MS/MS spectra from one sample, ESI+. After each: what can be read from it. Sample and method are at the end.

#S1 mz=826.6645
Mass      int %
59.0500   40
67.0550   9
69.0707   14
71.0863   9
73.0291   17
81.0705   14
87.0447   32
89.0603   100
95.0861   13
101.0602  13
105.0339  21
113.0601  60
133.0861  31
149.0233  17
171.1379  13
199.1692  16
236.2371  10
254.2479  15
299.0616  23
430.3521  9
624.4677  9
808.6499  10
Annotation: Small ions: 89.0603 C4H9O2+, 87.0447 C4H7O2+, 81.0705 C6H9+, 73.0291 C3H5O2+, 71.0863 C5H11+, 69.0707 C5H9+, 67.0550 C5H7+, 59.0500 C3H7O+. Possible markers: 89.0603 (polyethylene glycol unit). Formula: undetermined. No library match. It comes off at 33.8 min.

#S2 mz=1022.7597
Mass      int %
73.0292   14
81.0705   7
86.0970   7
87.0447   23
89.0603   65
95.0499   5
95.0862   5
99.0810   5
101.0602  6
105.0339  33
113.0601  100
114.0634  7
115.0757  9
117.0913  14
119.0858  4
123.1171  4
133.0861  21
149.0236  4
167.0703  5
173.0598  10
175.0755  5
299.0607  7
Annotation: Small ions: 89.0603 C4H9O2+, 87.0447 C4H7O2+, 86.0970 C5H12N+, 81.0705 C6H9+, 73.0292 C3H5O2+. Possible markers: 89.0603 (polyethylene glycol unit). Formula: undetermined. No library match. It comes off at 33.8 min.

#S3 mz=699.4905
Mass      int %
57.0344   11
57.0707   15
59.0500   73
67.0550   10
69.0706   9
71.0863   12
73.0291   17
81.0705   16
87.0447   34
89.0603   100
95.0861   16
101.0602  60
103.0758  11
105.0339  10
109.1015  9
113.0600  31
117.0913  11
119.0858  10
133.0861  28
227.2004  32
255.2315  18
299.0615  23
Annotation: Small ions: 89.0603 C4H9O2+, 87.0447 C4H7O2+, 81.0705 C6H9+, 73.0291 C3H5O2+, 71.0863 C5H11+, 69.0706 C5H9+, 67.0550 C5H7+, 59.0500 C3H7O+, 57.0707 C4H9+, 57.0344 C3H5O+. Possible markers: 89.0603 (polyethylene glycol unit). Formula: undetermined. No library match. It comes off at 33.8 min.

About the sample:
Species: Theonella swinhoei
Mass spectrometer: Q Exactive
Study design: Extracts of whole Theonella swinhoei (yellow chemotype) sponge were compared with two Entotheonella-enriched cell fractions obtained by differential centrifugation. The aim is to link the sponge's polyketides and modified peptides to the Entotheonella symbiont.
Sample metadata: strain: yellow chemotype
Study: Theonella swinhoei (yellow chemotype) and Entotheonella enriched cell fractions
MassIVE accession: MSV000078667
